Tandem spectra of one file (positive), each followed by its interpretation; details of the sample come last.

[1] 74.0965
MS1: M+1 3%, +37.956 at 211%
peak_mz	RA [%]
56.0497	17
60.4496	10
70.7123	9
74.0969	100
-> Ion formula C4H12N+; adduct and structure open. This scan alone may not settle the call. RT 201 s. Energy setting: 35.

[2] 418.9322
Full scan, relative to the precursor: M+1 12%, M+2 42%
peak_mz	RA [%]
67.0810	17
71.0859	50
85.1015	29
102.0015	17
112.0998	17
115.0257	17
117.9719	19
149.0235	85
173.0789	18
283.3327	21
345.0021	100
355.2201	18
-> Not annotated. RT 202 s. Energy setting: 35.

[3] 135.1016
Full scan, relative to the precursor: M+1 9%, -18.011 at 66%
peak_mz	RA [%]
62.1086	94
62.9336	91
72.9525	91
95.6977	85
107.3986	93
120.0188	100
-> Tentative composition C6H15O3+. Some main peaks are unassigned, so the spectrum may be mixed. RT 202 s. Energy setting: 35.

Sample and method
Source: Vibrio cholerae
MS platform: Thermo Fusion Orbitrap
This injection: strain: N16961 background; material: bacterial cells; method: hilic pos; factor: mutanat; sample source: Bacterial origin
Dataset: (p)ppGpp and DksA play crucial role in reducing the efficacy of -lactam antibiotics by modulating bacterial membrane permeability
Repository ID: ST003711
